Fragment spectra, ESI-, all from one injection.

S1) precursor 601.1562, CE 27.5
{{"mz": 151.0025, "int": 1}; {"mz": 158.0365, "int": 2}; {"mz": 172.0160, "int": 1}; {"mz": 186.0311, "int": 7}; {"mz": 189.0189, "int": 1}; {"mz": 198.0316, "int": 2}; {"mz": 214.0266, "int": 19}; {"mz": 215.0294, "int": 1}; {"mz": 241.0137, "int": 25}; {"mz": 242.0216, "int": 48}; {"mz": 243.0257, "int": 4}; {"mz": 245.0088, "int": 17}; {"mz": 270.0168, "int": 58}; {"mz": 271.0233, "int": 10}; {"mz": 273.0047, "int": 2}; {"mz": 298.0117, "int": 27}; {"mz": 299.0182, "int": 8}; {"mz": 339.0871, "int": 2} "C19H15O6-"; {"mz": 367.0796, "int": 2}; {"mz": 396.0847, "int": 23} "C21H16O8-•"; {"mz": 397.0901, "int": 7}; {"mz": 601.1562, "int": 100} "precursor"}
Annotation: C29H29O14-; most likely C29H30O14 as [M-H]-. No structure assigned.

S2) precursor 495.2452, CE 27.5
{{"mz": 59.0125, "int": 35}; {"mz": 71.0125, "int": 13}; {"mz": 83.0490, "int": 6}; {"mz": 85.0281, "int": 7}; {"mz": 93.0335, "int": 7}; {"mz": 96.9586, "int": 8}; {"mz": 101.0232, "int": 8}; {"mz": 113.0232, "int": 5}; {"mz": 151.0027, "int": 10}; {"mz": 166.0504, "int": 6}; {"mz": 173.0453, "int": 7} "C7H9O5-"; {"mz": 183.1024, "int": 6} "C10H15O3-"; {"mz": 191.0555, "int": 13} "C7H11O6-"; {"mz": 209.1177, "int": 100} "C12H17O3-"; {"mz": 210.1207, "int": 9}; {"mz": 227.1286, "int": 20} "C12H19O4-"; {"mz": 253.0928, "int": 17} "C9H17O8-"; {"mz": 259.1551, "int": 8} "C13H23O5-"; {"mz": 292.0292, "int": 11}; {"mz": 373.0568, "int": 10}; {"mz": 394.0615, "int": 22}; {"mz": 495.2381, "int": 25}}
Annotation: Tentative composition C22H39O12-.

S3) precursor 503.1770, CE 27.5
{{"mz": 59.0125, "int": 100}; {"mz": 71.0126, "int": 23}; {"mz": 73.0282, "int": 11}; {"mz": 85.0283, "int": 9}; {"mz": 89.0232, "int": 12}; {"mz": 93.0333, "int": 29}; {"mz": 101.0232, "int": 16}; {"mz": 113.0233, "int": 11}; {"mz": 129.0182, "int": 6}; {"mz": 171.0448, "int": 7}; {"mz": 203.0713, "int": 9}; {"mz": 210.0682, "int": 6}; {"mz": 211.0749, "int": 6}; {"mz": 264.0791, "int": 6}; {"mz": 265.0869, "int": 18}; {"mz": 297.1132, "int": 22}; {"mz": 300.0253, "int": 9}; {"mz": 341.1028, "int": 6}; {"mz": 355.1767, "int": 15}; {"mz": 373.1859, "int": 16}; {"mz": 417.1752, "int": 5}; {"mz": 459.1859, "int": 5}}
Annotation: C22H31O13-; most likely C22H32O13 as [M-H]-. No structure assigned.

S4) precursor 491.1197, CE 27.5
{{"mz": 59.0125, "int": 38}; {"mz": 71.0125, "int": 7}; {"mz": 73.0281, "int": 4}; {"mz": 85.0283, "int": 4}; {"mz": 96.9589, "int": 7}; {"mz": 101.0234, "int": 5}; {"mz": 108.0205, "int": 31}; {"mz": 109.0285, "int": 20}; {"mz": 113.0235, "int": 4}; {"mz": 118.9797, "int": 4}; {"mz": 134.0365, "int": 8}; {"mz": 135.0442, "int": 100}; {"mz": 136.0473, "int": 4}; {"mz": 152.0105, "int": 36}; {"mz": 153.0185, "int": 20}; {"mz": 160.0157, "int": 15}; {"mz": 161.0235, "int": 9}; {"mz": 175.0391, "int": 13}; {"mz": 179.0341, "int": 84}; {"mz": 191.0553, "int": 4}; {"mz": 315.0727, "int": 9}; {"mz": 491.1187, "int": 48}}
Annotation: Low-mass fragments fit 108.0205 C4H2N3O-. Candidate ion formulas, none certain: C16H23N6O10S- (score 0.15, explains 97%). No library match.

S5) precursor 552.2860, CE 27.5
{{"mz": 59.0125, "int": 1}; {"mz": 78.9578, "int": 8}; {"mz": 152.9953, "int": 1}; {"mz": 168.0423, "int": 2}; {"mz": 224.0694, "int": 1}; {"mz": 242.0793, "int": 4}; {"mz": 277.2171, "int": 100} "C18H29O2-"; {"mz": 278.2206, "int": 10}; {"mz": 502.2940, "int": 33}; {"mz": 503.2975, "int": 6}}
Annotation: A weak lead: LPC 18:3, C26H48NO7P, [M+Cl]-.

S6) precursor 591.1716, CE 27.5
{{"mz": 59.0125, "int": 18}; {"mz": 71.0125, "int": 7}; {"mz": 83.0126, "int": 6}; {"mz": 96.9588, "int": 13}; {"mz": 107.0127, "int": 10}; {"mz": 124.0153, "int": 6} "C4H2N3O2-"; {"mz": 151.0028, "int": 27} "C8H4FS-"; {"mz": 152.0106, "int": 13}; {"mz": 169.0134, "int": 7} "C8H6FOS-"; {"mz": 178.9979, "int": 33}; {"mz": 191.0553, "int": 7} "C8H12FO2S-"; {"mz": 311.0188, "int": 7} "C17H8FO3S-"; {"mz": 333.0771, "int": 6} "C20H13O5-"; {"mz": 353.0665, "int": 92} "C20H14FO3S-"; {"mz": 354.0695, "int": 9}; {"mz": 361.0718, "int": 14}; {"mz": 369.0967, "int": 6}; {"mz": 379.0826, "int": 12}; {"mz": 397.0918, "int": 10}; {"mz": 559.1457, "int": 100} "C29H24FN4O5S- loss of CH4O"; {"mz": 560.1494, "int": 16}; {"mz": 591.1704, "int": 21} "precursor"}
Annotation: Tentative composition C30H28FN4O6S-.

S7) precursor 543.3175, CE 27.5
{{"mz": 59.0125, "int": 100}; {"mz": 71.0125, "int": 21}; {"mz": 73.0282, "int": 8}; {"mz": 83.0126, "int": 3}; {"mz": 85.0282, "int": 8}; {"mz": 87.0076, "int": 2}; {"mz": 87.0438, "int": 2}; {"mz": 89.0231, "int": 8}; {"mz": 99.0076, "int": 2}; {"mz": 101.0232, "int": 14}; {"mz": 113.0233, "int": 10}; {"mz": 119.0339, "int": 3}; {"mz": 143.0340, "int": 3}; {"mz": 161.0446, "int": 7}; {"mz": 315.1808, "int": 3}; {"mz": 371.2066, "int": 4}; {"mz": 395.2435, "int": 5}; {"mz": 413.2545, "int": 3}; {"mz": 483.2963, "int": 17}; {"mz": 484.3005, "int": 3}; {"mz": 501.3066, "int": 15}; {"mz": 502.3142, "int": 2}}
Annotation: Neutral losses: C2H2O to 501.3066, C2H4O2 to 483.2963. No formula scored well. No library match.

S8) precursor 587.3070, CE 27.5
{{"mz": 59.0125, "int": 23}; {"mz": 61.9870, "int": 2}; {"mz": 71.0125, "int": 5}; {"mz": 71.0489, "int": 17}; {"mz": 89.0233, "int": 4}; {"mz": 96.9588, "int": 3}; {"mz": 97.0646, "int": 5}; {"mz": 101.0232, "int": 5}; {"mz": 113.0231, "int": 2}; {"mz": 119.0337, "int": 1}; {"mz": 171.1017, "int": 2}; {"mz": 181.1222, "int": 1}; {"mz": 207.1381, "int": 2}; {"mz": 209.1179, "int": 1}; {"mz": 219.1383, "int": 3}; {"mz": 235.1700, "int": 2}; {"mz": 247.2071, "int": 1}; {"mz": 253.0926, "int": 19} "C9H17O8-"; {"mz": 273.1870, "int": 2}; {"mz": 291.1965, "int": 100} "C18H27O3-"; {"mz": 292.2001, "int": 10}; {"mz": 527.2858, "int": 2}}
Annotation: Tentative composition C29H47O12-. This spectrum alone may not be enough to confirm it.

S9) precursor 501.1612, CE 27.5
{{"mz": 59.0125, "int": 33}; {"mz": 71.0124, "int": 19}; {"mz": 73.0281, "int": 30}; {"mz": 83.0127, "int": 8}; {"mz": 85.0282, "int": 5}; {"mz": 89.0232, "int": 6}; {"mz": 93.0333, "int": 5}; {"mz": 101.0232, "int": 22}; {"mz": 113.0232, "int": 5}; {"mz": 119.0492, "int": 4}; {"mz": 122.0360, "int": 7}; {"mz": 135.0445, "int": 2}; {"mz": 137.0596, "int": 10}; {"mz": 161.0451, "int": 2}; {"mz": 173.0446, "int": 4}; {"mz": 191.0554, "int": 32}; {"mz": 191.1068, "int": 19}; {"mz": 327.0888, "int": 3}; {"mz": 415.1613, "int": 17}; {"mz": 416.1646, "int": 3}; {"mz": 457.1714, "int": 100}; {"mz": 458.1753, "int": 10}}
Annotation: Neutral losses: CO2 to 457.1714, C3H2O3 to 415.1613. Low-mass fragments fit 122.0360 C5H4N3O-. No formula scored well. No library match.

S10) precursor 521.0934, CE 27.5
{{"mz": 109.9997, "int": 6}; {"mz": 139.0027, "int": 7}; {"mz": 151.0027, "int": 12}; {"mz": 152.0105, "int": 7}; {"mz": 165.9899, "int": 7}; {"mz": 178.9978, "int": 12}; {"mz": 199.0394, "int": 6} "C12H7O3-"; {"mz": 215.0341, "int": 6}; {"mz": 227.0346, "int": 8} "C13H7O4-"; {"mz": 242.0215, "int": 8}; {"mz": 243.0293, "int": 14} "C13H7O5-"; {"mz": 255.0296, "int": 6}; {"mz": 259.0245, "int": 6} "C13H7O6-"; {"mz": 270.0167, "int": 13}; {"mz": 271.0246, "int": 53}; {"mz": 272.0314, "int": 12}; {"mz": 287.0197, "int": 25}; {"mz": 288.0262, "int": 11}; {"mz": 299.0193, "int": 38}; {"mz": 316.0220, "int": 89} "C15H8O8-•"; {"mz": 317.0290, "int": 29}; {"mz": 521.0933, "int": 100} "precursor"}
Annotation: [M-H]- of C23H22O14; a weak lead is Myricetin 3-(6-acetylgalactoside), CC(=O)OCC1OC(Oc2c(-c3cc(O)c(O)c(O)c3)oc3cc(O)cc(O)c3c2=O)C(O)C(O)C1O or something close to it.

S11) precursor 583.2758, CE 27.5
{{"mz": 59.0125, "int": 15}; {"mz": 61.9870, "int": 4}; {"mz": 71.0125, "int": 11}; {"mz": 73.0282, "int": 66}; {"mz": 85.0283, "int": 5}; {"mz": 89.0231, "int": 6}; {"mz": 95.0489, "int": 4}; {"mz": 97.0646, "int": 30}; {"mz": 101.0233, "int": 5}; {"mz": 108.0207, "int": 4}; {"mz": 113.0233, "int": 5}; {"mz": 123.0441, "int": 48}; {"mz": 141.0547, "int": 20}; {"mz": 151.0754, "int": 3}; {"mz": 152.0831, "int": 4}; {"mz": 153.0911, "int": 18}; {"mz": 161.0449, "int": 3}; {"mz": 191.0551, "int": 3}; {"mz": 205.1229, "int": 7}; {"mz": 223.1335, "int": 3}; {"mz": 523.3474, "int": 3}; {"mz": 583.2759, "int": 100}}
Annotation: Low-mass fragments fit 152.0831 C7H10N3O-, 108.0207 C4H2N3O-. No formula scored well. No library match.

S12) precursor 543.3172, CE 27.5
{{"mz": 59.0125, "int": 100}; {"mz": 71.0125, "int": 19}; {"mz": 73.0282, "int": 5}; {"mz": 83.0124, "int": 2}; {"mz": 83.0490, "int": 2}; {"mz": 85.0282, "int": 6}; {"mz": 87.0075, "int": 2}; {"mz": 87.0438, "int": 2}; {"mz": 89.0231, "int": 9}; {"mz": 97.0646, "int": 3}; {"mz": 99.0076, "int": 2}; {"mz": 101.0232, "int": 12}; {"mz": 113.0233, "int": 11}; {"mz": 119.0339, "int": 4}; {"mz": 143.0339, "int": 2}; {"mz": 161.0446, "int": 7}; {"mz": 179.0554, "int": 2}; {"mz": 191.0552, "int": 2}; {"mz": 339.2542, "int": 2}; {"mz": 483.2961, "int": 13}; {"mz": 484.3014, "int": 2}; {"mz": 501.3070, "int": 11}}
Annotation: Neutral losses: C2H2O to 501.3070, C2H4O2 to 483.2961. No formula scored well. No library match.

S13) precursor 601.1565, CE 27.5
{{"mz": 151.0028, "int": 2}; {"mz": 186.0317, "int": 6} "C11H6O3-•"; {"mz": 199.0392, "int": 3}; {"mz": 214.0266, "int": 21}; {"mz": 215.0321, "int": 3}; {"mz": 227.0348, "int": 3} "C13H7O4-"; {"mz": 241.0138, "int": 20}; {"mz": 242.0216, "int": 43}; {"mz": 243.0278, "int": 8}; {"mz": 245.0089, "int": 14}; {"mz": 255.0286, "int": 2}; {"mz": 270.0168, "int": 47}; {"mz": 271.0243, "int": 34}; {"mz": 272.0286, "int": 3}; {"mz": 298.0116, "int": 17}; {"mz": 299.0195, "int": 41}; {"mz": 300.0250, "int": 5}; {"mz": 367.0825, "int": 4} "C20H15O7-"; {"mz": 396.0846, "int": 23} "C21H16O8-•"; {"mz": 397.0920, "int": 7} "C21H17O8-"; {"mz": 504.0913, "int": 6} "C23H20O13-•"; {"mz": 601.1561, "int": 100} "precursor"}
Annotation: C29H29O14-; most likely C29H30O14 as [M-H]-. No structure assigned.

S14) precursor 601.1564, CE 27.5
{{"mz": 59.0125, "int": 4}; {"mz": 151.0033, "int": 3}; {"mz": 161.0236, "int": 2}; {"mz": 186.0315, "int": 5}; {"mz": 199.0391, "int": 2}; {"mz": 214.0264, "int": 9}; {"mz": 241.0139, "int": 32}; {"mz": 242.0214, "int": 19}; {"mz": 243.0287, "int": 4}; {"mz": 245.0088, "int": 23}; {"mz": 246.0118, "int": 2}; {"mz": 270.0169, "int": 61}; {"mz": 271.0241, "int": 28}; {"mz": 298.0117, "int": 38}; {"mz": 299.0194, "int": 48}; {"mz": 300.0245, "int": 5}; {"mz": 353.0667, "int": 2}; {"mz": 396.0845, "int": 6}; {"mz": 397.0916, "int": 2}; {"mz": 503.0837, "int": 5} "C23H19O13- loss of C6H10O"; {"mz": 504.0905, "int": 3}; {"mz": 601.1561, "int": 100} "precursor"}
Annotation: C29H29O14-; most likely C29H30O14 as [M-H]-. No structure assigned.

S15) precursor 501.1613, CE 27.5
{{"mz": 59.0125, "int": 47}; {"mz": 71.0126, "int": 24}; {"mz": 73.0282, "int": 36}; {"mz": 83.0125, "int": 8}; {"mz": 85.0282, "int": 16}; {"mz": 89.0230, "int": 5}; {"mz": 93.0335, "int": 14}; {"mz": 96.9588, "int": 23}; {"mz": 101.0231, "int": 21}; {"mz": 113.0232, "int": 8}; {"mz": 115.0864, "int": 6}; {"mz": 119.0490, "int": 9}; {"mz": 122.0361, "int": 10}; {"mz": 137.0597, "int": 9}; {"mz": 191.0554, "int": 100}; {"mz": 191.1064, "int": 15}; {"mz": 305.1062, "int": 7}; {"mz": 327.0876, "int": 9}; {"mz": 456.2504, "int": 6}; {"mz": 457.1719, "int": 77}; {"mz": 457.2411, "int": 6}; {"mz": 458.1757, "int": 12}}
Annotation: Neutral losses: CO2 to 457.1719. Low-mass fragments fit 122.0361 C5H4N3O-. No formula scored well. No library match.

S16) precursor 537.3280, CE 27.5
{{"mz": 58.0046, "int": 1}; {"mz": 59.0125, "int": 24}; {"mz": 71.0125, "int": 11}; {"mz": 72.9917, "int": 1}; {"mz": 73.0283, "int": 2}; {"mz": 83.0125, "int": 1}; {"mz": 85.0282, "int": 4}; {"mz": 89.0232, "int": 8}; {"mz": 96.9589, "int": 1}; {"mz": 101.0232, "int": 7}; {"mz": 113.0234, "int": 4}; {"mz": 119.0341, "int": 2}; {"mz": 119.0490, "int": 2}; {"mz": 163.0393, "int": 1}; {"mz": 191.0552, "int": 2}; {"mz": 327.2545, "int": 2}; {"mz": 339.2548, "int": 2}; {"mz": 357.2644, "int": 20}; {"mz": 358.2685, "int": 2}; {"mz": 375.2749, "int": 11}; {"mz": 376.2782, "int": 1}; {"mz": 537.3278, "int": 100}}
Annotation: Neutral losses: C6H10O5 to 375.2749, C6H12O6 to 357.2644. Candidate ion formulas, none certain: C27H45N4O7- (score 0.14, explains 91%). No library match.

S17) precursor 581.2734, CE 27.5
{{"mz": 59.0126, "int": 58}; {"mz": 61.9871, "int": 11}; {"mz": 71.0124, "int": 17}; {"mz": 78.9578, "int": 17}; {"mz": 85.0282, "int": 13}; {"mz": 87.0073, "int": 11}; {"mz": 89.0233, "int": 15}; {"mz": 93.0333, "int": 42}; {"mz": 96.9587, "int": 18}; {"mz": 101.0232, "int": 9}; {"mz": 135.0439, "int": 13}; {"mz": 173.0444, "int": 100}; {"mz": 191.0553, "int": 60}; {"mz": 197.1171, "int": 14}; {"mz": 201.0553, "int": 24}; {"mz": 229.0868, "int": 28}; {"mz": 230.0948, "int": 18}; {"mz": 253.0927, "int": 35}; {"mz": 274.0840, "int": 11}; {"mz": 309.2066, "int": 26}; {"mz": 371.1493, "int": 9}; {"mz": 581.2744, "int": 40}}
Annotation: Candidate ion formulas, none certain: C27H42N4O8P- (score 0.09, explains 88%). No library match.

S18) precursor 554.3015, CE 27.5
{{"mz": 59.0124, "int": 2}; {"mz": 69.9455, "int": 2}; {"mz": 78.9577, "int": 21}; {"mz": 80.9639, "int": 5}; {"mz": 152.9950, "int": 3}; {"mz": 168.0422, "int": 3}; {"mz": 217.0031, "int": 1}; {"mz": 224.0688, "int": 8}; {"mz": 225.0073, "int": 1}; {"mz": 242.0802, "int": 2}; {"mz": 277.2164, "int": 1}; {"mz": 279.2326, "int": 100} "C18H31O2-"; {"mz": 280.2358, "int": 9}; {"mz": 504.3093, "int": 65}; {"mz": 505.3120, "int": 10}}
Annotation: Probably LPC 18:2, C26H50NO7P, as [M+Cl]-.

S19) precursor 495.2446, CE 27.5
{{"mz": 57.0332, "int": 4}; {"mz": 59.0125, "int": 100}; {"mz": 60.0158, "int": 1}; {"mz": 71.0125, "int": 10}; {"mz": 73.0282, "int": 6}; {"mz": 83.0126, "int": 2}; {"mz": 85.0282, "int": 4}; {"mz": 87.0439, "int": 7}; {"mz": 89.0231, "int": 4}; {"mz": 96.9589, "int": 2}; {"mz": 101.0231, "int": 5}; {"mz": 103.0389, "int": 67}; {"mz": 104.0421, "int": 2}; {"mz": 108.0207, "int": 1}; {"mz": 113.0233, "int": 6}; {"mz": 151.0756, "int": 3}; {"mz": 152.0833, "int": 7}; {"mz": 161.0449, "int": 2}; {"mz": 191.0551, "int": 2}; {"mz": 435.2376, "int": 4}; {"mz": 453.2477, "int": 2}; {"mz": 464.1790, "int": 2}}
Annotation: Tentative composition C22H39O12-. This spectrum alone may not be enough to confirm it.

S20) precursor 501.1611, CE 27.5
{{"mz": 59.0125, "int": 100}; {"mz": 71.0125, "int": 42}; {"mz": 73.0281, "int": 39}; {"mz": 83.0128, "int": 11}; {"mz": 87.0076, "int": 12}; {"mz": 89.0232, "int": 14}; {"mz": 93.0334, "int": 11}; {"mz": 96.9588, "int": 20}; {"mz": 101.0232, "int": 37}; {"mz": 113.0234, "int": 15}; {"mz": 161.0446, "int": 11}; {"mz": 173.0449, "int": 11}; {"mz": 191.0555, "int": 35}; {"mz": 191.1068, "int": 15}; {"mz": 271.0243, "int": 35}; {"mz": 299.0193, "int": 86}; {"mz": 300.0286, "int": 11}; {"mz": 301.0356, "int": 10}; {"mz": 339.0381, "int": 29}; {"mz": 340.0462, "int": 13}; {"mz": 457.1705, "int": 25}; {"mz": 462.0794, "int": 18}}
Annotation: C22H29O13-; most likely C22H30O13 as [M-H]-. No structure assigned.

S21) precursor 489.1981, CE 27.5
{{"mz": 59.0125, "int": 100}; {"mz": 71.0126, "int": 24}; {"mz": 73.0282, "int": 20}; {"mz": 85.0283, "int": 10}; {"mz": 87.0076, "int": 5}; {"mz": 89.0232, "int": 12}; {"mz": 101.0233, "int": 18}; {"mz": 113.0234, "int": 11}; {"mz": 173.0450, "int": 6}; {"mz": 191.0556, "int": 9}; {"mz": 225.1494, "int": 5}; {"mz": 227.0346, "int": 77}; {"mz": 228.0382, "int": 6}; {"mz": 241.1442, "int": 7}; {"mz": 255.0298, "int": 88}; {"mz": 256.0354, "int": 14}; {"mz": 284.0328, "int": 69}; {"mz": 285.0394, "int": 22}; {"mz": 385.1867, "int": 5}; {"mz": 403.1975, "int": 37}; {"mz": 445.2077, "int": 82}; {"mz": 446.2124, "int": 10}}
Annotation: C22H33O12-; most likely C22H34O12 as [M-H]-. No structure assigned.

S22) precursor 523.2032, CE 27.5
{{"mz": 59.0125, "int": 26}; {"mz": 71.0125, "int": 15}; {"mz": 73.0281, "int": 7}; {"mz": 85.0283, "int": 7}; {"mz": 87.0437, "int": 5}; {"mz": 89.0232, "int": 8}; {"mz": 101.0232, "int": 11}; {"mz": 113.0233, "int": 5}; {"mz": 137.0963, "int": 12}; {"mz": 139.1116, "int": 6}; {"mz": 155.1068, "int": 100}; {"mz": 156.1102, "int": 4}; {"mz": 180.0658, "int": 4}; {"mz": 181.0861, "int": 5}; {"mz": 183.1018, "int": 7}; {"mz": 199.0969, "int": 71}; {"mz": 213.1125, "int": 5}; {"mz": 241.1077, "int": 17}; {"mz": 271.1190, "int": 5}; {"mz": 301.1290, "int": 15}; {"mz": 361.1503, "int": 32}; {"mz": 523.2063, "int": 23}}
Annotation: Neutral losses: C6H10O5 to 361.1503, C12H20O10 to 199.0969. No formula scored well. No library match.

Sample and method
Species named by the depositors: Vachellia farnesiana
Acquired on: Q Exactive
Study: Reference metabolome of Vachellia farnesiana, several tissues, redundant spectra removed
